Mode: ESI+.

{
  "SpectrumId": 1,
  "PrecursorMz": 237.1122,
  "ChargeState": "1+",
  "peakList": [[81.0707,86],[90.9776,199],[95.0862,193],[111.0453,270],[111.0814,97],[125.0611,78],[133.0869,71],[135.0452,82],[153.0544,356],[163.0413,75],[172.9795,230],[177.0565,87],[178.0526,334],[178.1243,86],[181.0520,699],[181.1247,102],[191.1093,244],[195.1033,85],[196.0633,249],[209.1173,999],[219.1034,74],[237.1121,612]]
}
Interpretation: Ion formula C13H17O4+; adduct and structure open. This scan alone may not settle the call. Retention 317 s.

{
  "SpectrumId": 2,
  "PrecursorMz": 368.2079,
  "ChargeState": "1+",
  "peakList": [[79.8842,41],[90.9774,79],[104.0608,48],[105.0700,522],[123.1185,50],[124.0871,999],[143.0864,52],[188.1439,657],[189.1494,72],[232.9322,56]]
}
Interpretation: Best ion formula, uncertain: C19H30NO6+. This scan alone may not settle the call. Estimated probability 0.80. Retention 270 s.
Assigned peaks: 105.0700 = C8H9+; 143.0864 = C11H11+; 188.1439 = C13H18N+ (C6H12O6 lost)

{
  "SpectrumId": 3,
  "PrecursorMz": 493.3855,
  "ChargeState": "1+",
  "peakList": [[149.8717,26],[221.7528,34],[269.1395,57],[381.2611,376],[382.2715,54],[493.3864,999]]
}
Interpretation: Ion C28H54NaO5+, likely [M+Na]+ of C28H54O5; structure open. Estimated probability 0.83. Retention 410 s.
Assigned peaks: 381.2611 = C20H38NaO5+ (C8H16 lost); 493.3864 = C28H54NaO5+ (precursor)
Ranked candidates for C28H54O5 [M+Na]+: 2-ethylhexyl 6-[6-(2-ethylhexoxy)-6-oxohexoxy]hexanoate, CCCCC(CC)COC(=O)CCCCCOCCCCCC(=O)OCC(CC)CCCC: 0.21; CCCCC(CC)COC(=O)CC(OCC(CC)CCCC)C(=O)OCC(CC)CCCC (in silico): 0.03; none of these: 0.76

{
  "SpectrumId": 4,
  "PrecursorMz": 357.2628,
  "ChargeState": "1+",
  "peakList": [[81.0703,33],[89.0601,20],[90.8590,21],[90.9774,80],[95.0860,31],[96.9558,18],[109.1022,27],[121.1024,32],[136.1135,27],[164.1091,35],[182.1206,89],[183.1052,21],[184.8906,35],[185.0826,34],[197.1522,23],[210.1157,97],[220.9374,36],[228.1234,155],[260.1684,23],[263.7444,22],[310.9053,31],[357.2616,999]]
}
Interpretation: Ion formula C20H37O5+; adduct and structure open. This scan alone may not settle the call. Retention 313 s.

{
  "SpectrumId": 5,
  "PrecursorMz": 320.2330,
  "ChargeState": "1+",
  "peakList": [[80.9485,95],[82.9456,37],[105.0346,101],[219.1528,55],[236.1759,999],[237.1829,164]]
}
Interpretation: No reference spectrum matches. Ranked ion formulas (unconfirmed): C18H30N3O2+ (43% of fragment height). Retention 281 s.

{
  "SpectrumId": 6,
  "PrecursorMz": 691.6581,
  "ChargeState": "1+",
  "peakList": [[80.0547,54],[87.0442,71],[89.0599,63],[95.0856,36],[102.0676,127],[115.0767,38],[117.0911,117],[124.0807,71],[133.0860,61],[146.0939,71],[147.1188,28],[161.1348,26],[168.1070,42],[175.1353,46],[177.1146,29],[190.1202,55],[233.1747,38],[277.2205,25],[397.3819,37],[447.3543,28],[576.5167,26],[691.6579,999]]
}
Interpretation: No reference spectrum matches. No formula scored well. Retention 364 s.

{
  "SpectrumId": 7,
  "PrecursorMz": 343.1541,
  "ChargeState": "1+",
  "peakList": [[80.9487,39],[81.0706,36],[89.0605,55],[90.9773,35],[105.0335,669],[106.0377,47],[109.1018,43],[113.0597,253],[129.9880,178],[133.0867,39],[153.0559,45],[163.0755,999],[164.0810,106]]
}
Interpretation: Ion C20H23O5+, likely [M+H]+ of C20H22O5; structure open. Class: Benzene and substituted derivatives. Estimated probability 0.86. Retention 319 s.
Assigned peaks: 105.0335 = C7H5O+; 109.1018 = C8H13+; 113.0597 = C6H9O2+; 163.0755 = C10H11O2+ (C10H12O3 lost)
Ranked candidates for C20H22O5 [M+H]+: Di(propylene glycol) dibenzoate, CC(COCC(C)OC(=O)c1ccccc1)OC(=O)c1ccccc1: 0.30; 2-(2-benzoyloxypropoxy)propyl benzoate, CC(COC(=O)c1ccccc1)OCC(C)OC(=O)c1ccccc1: 0.19; 3-(3-benzoyloxypropoxy)propyl benzoate, O=C(OCCCOCCCOC(=O)c1ccccc1)c1ccccc1: 0.11; none of these: 0.40

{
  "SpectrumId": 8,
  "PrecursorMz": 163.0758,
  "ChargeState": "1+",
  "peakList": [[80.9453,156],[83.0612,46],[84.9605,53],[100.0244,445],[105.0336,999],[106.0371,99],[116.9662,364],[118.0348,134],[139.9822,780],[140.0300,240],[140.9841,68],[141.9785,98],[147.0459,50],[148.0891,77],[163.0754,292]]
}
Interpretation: Ion formula C10H11O2+; adduct and structure open. Possibly formed in the source. Much of the strong signal is not assigned to this ion. Retention 225 s.

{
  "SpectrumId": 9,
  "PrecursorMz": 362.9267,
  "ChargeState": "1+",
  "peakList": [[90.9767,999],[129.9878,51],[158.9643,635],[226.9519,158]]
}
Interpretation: Likely salt cluster ion: C5H5O10Na6+. Estimated probability 0.94. Retention 400 s.

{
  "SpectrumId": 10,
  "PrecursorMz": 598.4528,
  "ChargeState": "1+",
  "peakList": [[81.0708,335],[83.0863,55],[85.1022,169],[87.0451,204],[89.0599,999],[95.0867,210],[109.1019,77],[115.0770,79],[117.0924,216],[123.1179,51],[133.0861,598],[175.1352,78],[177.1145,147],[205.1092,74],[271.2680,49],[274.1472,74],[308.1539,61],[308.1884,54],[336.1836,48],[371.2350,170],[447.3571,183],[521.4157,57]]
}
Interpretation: Ion C30H64NO10+, likely [M+NH4]+ of C30H60O10; structure open. Estimated probability 0.85. Retention 343 s.
Assigned peaks: 81.0708 = C6H9+; 83.0863 = C6H11+; 85.1022 = C6H13+; 87.0451 = C4H7O2+; 89.0599 = C4H9O2+; 109.1019 = C8H13+; 123.1179 = C9H15+; 133.0861 = C6H13O3+; 177.1145 = C11H15NO+•

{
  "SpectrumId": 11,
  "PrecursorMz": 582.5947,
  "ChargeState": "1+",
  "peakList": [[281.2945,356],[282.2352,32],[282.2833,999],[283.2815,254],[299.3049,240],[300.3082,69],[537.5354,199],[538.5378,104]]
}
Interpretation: Best ion formula, uncertain: C36H76N3O2+. Much of the strong signal is not assigned to this ion. Retention 419 s.

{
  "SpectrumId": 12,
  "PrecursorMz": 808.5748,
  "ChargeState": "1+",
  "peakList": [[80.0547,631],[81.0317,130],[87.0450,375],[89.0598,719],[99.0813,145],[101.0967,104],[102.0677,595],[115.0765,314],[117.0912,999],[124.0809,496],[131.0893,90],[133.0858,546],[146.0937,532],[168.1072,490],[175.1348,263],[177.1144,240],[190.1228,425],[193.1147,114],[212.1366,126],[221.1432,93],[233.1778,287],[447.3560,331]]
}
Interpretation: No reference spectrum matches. No formula scored well. Retention 411 s.

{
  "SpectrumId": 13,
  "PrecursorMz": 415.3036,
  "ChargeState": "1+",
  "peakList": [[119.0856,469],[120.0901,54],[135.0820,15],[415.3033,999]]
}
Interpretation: [M+Na]+ of C21H44O6; a weak lead is 2-[2-[2-[2-(2-undecoxyethoxy)ethoxy]ethoxy]ethoxy]ethanol, CCCCCCCCCCCOCCOCCOCCOCCOCCO or something close to it. Class: Organooxygen compounds. This ion alone may not settle the call. Estimated probability 0.60. Retention 322 s.
Assigned peaks: 119.0856 = C9H11+; 415.3033 = C21H44NaO6+ (precursor)

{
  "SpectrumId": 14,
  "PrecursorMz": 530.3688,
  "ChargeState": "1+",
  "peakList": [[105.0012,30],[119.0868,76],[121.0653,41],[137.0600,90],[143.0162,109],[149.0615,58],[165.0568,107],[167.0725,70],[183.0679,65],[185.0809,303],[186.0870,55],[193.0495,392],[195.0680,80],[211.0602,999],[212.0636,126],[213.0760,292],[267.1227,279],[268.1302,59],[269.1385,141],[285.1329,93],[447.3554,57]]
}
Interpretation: Best ion formula, uncertain: C28H52NO8+. Estimated probability 0.63. Retention 349 s.
Assigned peaks: 121.0653 = C8H9O+; 137.0600 = C8H9O2+; 165.0568 = C12H7N+•; 185.0809 = C9H13O4+; 193.0495 = C10H9O4+; 211.0602 = C10H11O5+; 213.0760 = C10H13O5+; 267.1227 = C14H19O5+; 269.1385 = C14H21O5+; 285.1329 = C14H21O6+

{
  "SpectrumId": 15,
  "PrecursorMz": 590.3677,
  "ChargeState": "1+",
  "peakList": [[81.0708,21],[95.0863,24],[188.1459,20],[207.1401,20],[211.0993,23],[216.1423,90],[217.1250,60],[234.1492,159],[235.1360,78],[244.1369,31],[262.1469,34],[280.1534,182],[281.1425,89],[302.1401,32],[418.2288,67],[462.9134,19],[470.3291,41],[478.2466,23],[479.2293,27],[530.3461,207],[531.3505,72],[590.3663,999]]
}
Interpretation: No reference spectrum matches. No formula scored well. Losses from the precursor: C2H4O2 to 530.3461. Retention 341 s.

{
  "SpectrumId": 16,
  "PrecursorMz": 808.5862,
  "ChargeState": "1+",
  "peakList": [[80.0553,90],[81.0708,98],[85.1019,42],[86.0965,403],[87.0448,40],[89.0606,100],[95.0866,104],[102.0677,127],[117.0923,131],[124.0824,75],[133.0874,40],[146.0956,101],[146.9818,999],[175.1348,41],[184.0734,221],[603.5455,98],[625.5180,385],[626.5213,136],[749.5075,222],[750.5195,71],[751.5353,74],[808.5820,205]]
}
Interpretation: Best ion formula, uncertain: C44H84NNaO8P+. Estimated probability 0.77. Retention 333 s.
Assigned peaks: 81.0708 = C6H9+; 85.1019 = C6H13+; 86.0965 = C5H12N+; 87.0448 = C4H7O2+; 95.0866 = C7H11+; 146.0956 = C10H12N+; 146.9818 = C2H5NaO4P+; 749.5075 = C41H75NaO8P+ (C3H9N lost); 808.5820 = C44H84NNaO8P+ (precursor)

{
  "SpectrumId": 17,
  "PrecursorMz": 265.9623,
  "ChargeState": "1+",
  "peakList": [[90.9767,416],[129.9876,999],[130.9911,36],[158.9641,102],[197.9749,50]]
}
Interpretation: Likely inorganic or metal-containing ion. Estimated probability 0.80. Retention 403 s.

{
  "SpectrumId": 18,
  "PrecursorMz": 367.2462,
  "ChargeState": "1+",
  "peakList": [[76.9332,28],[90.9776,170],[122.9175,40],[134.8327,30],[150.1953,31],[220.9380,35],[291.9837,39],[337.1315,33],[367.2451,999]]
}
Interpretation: Best ion formula, uncertain: C19H36NaO5+. Retention 287 s.

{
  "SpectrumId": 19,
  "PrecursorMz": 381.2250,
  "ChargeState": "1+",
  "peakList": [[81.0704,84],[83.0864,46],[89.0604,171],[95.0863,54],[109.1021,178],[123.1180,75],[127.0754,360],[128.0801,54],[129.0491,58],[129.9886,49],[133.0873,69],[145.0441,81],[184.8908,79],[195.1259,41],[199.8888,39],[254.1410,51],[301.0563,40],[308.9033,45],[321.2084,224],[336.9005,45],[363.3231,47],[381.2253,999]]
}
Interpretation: Ion C19H34NaO6+, likely [M+Na]+ of C19H34O6; structure open. Retention 325 s.

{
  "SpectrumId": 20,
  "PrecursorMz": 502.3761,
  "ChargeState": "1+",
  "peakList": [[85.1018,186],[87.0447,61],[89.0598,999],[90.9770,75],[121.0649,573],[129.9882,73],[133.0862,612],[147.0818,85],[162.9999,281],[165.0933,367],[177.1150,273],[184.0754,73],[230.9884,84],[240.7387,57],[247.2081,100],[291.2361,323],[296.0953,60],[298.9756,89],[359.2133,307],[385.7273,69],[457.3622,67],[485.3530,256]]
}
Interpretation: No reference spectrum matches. No formula scored well. Retention 324 s.

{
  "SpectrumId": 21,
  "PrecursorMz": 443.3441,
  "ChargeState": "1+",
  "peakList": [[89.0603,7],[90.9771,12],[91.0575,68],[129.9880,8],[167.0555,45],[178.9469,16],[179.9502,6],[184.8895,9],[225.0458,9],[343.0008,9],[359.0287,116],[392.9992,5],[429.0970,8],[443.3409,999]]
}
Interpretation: Likely siloxane background ion. Estimated probability 0.95. Retention 333 s.

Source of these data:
Species: Zea mays with Bacillus subtilis
Instrument: Q-Exactive
Preparation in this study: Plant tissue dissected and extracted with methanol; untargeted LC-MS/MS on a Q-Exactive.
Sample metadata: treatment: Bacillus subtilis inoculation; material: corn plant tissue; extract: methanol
Project: Corn-Bacillus Interaction V
